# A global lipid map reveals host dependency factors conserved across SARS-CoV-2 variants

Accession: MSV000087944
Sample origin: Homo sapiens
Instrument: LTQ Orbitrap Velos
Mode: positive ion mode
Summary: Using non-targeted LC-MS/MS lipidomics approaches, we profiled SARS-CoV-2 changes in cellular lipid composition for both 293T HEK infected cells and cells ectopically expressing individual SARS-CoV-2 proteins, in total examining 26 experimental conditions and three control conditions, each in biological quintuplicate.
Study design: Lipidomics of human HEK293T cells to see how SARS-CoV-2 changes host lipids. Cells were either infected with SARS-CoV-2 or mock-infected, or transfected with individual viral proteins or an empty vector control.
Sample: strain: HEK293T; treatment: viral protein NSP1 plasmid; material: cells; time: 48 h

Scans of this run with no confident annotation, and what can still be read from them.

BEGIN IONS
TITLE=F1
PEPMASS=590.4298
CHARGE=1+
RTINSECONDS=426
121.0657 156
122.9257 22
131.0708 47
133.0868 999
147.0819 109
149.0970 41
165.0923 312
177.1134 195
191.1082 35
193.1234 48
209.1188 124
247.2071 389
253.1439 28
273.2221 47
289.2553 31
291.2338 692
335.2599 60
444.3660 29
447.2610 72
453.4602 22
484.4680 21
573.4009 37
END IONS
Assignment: Tentatively CCCCCCCCCc1ccc(OCCOCCOCCOCCOCCOCCOCCOCCO)cc1 or a related isomer (C31H56O9, [M+NH4]+). Confidence 0.52.
Fragment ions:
- m/z 121.0657 C8H9O+
- m/z 131.0708 C6H11O3+
- m/z 147.0819 C10H11O+
- m/z 149.0970 C10H13O+
- m/z 165.0923 C10H13O2+
- m/z 193.1234 C12H17O2+
- m/z 209.1188 C12H17O3+
- m/z 247.2071 C17H27O+
- m/z 273.2221 C19H29O+
- m/z 291.2338 C19H31O2+
- m/z 447.2610 C22H39O9+
Chance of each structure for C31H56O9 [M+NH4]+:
- CCCCCCCCCc1ccc(OCCOCCOCCOCCOCCOCCOCCOCCO)cc1 (32%)
- CCCCCCC(C)(C)c1ccc(OCCOCCOCCOCCOCCOCCOCCOCCO)cc1 (6%)
- CCC(C)CCC(CC)c1ccc(OCCOCCOCCOCCOCCOCCOCCOCCO)cc1 (4%)
- CCCCC(CCCC)c1ccc(OCCOCCOCCOCCOCCOCCOCCOCCO)cc1 (4%)
- CCCCCC(C)(CC)c1ccc(OCCOCCOCCOCCOCCOCCOCCOCCO)cc1 (3%)
- other (51%)

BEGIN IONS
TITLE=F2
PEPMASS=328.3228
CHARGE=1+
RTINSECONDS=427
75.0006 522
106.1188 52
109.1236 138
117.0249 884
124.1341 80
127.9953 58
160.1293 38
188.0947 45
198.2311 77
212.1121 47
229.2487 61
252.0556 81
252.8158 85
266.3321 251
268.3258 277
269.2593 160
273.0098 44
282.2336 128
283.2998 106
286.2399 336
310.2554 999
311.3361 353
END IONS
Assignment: Tentative composition C20H42NO2+. Some main peaks are unassigned, so the spectrum may be mixed.

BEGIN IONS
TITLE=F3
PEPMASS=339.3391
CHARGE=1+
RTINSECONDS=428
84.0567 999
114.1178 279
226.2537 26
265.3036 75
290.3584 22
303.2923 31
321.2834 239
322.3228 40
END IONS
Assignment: Tentative composition C21H43N2O+. This scan alone may not settle the call. Confidence 0.85.

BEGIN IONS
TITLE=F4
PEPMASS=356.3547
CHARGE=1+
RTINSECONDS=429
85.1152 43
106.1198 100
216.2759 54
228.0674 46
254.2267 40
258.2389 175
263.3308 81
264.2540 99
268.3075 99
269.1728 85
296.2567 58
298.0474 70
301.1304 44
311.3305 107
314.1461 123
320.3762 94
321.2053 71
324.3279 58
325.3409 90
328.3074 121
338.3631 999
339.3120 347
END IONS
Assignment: Tentative composition C22H46NO2+. This scan alone may not settle the call. Some main peaks are unassigned, so the spectrum may be mixed.

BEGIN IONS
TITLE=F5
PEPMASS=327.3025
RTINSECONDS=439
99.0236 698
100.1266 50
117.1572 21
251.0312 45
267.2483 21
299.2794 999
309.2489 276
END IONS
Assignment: Ion formula C19H39N2O2+; adduct and structure open. This scan alone may not settle the call.

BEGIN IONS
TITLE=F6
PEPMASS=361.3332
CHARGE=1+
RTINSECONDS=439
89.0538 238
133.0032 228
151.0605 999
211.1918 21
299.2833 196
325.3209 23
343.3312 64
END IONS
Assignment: Ion formula C21H45O4+; adduct and structure open. This scan alone may not settle the call. Some main peaks are unassigned, so the spectrum may be mixed.

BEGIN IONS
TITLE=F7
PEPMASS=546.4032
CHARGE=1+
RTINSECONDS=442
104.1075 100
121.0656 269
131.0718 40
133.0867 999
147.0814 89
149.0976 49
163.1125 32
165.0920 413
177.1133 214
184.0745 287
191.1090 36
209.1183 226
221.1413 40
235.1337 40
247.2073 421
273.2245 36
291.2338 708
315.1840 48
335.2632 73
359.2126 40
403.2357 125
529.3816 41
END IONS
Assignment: Tentatively CCCCCCCCCc1ccc(OCCOCCOCCOCCOCCOCCOCCO)cc1 or a related isomer (C29H52O8, [M+NH4]+). Confidence 0.51.
Fragment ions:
- m/z 121.0656 C8H9O+
- m/z 131.0718 C6H11O3+
- m/z 147.0814 C10H11O+
- m/z 149.0976 C10H13O+
- m/z 165.0920 C10H13O2+
- m/z 184.0745 C9H12O4+•
- m/z 209.1183 C12H17O3+
- m/z 235.1337 C14H19O3+
- m/z 247.2073 C17H27O+
- m/z 291.2338 C19H31O2+
- m/z 403.2357 C20H35O8+
Chance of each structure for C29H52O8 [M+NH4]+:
- CCCCCCCCCc1ccc(OCCOCCOCCOCCOCCOCCOCCO)cc1 (21%)
- CCCCCCC(C)(C)c1ccc(OCCOCCOCCOCCOCCOCCOCCO)cc1 (17%)
- other (62%)

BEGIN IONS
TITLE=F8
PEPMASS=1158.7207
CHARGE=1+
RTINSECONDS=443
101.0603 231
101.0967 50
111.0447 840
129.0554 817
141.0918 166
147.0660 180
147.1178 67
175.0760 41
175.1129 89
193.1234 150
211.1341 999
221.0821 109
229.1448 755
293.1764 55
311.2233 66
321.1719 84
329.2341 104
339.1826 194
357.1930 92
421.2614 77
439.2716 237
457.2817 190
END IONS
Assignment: Tentative composition C60H104NO20+. Confidence 0.59.
Fragment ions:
- m/z 101.0603 C5H9O2+
- m/z 101.0967 C6H13O+
- m/z 111.0447 C6H7O2+
- m/z 129.0554 C6H9O3+
- m/z 141.0918 C8H13O2+
- m/z 147.0660 C6H11O4+
- m/z 147.1178 C11H15+
- m/z 175.0760 C11H11O2+
- m/z 175.1129 C12H15O+
- m/z 193.1234 C12H17O2+
- m/z 211.1341 C12H19O3+
- m/z 221.0821 C12H13O4+
- m/z 229.1448 C12H21O4+
- m/z 293.1764 C17H25O4+
- m/z 311.2233 C18H31O4+
- m/z 321.1719 C18H25O5+
- m/z 329.2341 C18H33O5+
- m/z 339.1826 C18H27O6+
- m/z 357.1930 C18H29O7+
- m/z 421.2614 C24H37O6+
- m/z 439.2716 C24H39O7+
- m/z 457.2817 C24H41O8+

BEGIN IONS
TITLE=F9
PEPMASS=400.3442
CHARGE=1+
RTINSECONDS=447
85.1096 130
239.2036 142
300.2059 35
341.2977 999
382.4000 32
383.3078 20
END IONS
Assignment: Tentative composition C23H46NO4+. This scan alone may not settle the call. Some main peaks are unassigned, so the spectrum may be mixed.

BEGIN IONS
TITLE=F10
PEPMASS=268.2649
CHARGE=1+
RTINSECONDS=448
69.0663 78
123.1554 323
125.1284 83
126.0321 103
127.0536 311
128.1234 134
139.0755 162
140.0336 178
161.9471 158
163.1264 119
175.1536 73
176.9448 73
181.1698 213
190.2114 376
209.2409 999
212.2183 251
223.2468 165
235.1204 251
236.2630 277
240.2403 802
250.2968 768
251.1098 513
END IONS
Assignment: Tentative composition C17H34NO+. This scan alone may not settle the call. Some main peaks are unassigned, so the spectrum may be mixed.

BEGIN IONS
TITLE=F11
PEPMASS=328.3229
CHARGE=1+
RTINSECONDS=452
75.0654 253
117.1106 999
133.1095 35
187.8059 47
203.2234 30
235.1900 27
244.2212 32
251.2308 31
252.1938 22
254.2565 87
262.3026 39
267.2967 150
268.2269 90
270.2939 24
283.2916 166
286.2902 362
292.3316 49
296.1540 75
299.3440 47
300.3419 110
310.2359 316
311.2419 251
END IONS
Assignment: Tentative composition C20H42NO2+. Some main peaks are unassigned, so the spectrum may be mixed.

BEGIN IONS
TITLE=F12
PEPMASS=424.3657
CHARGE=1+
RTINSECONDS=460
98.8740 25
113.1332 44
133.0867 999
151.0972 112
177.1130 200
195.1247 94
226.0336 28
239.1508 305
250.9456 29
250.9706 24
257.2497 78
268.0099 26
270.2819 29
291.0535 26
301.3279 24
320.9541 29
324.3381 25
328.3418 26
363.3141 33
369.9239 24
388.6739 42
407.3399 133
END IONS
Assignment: Tentatively Laureth-5, CCCCCCCCCCCCOCCOCCOCCOCCOCCO or a related isomer (C22H46O6, [M+NH4]+). Confidence 0.63.
Fragment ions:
- m/z 113.1332 C8H17+
- m/z 151.0972 C6H15O4+
- m/z 195.1247 C8H19O5+
- m/z 239.1508 C10H23O6+
- m/z 407.3399 C22H47O6+
Chance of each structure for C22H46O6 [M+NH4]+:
- Laureth-5, CCCCCCCCCCCCOCCOCCOCCOCCOCCO (63%)
- other (37%)

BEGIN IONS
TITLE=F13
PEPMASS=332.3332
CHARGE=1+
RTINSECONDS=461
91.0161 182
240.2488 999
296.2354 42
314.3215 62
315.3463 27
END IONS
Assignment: Tentative composition C23H42N+. This scan alone may not settle the call. Some main peaks are unassigned, so the spectrum may be mixed.

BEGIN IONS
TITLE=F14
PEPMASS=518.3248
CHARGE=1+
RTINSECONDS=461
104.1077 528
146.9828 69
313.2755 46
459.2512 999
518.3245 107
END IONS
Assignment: Likely the lipid LPC 16:0 (C24H50NO7P, [M+Na]+). Confidence 0.73.
Fragment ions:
- m/z 104.1077 C5H14NO+
- m/z 146.9828 C2H5NaO4P+
- m/z 313.2755 C19H37O3+
- m/z 459.2512 C21H41NaO7P+
- m/z 518.3245 precursor

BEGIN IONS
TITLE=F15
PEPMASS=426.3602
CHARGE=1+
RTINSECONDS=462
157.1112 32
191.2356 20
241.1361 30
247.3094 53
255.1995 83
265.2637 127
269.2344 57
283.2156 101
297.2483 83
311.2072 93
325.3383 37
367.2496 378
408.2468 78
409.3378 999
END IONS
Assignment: Tentative composition C25H48NO4+. This scan alone may not settle the call.

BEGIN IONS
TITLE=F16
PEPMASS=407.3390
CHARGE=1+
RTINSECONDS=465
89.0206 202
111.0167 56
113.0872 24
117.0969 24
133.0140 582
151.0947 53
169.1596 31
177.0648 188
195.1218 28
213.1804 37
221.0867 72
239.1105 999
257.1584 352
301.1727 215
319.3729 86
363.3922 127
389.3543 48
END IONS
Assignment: Ion formula C22H47O6+; adduct and structure open. This scan alone may not settle the call. Some main peaks are unassigned, so the spectrum may be mixed.

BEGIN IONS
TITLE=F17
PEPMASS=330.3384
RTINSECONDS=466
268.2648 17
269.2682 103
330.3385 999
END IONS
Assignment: Ion formula C20H44NO2+; adduct and structure open. This scan alone may not settle the call.

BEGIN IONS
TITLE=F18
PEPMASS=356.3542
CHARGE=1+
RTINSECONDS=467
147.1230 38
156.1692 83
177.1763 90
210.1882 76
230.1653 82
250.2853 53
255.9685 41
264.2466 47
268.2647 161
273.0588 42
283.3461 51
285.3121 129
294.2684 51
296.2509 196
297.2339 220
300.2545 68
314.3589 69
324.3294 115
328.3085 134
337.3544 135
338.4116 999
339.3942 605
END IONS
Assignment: Tentative composition C22H46NO2+. Some main peaks are unassigned, so the spectrum may be mixed.

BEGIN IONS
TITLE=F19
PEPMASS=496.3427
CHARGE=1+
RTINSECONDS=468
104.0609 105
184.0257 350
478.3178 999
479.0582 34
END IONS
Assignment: Tentative composition C24H51NO7P+. Some main peaks are unassigned, so the spectrum may be mixed.

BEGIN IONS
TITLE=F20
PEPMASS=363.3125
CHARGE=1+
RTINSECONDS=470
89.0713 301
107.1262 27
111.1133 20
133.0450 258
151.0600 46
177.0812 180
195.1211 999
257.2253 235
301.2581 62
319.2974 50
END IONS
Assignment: Ion formula C20H43O5+; adduct and structure open. This scan alone may not settle the call.

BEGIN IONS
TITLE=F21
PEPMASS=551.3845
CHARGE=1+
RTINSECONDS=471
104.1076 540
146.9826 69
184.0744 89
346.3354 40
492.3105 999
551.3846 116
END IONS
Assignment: Tentative composition C32H52N2NaO4+. Another ion of the same compound would help confirm this. Confidence 0.77.
Fragment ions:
- m/z 104.1076 C5H14NO+
- m/z 184.0744 C10H11NNaO+
- m/z 492.3105 C29H43NNaO4+
- m/z 551.3846 precursor

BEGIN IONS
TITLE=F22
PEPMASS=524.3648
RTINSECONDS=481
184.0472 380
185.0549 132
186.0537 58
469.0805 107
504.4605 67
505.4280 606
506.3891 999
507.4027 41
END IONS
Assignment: Ion formula C26H53NO7P+; adduct and structure open. The selected precursor is its M+2 isotope peak.
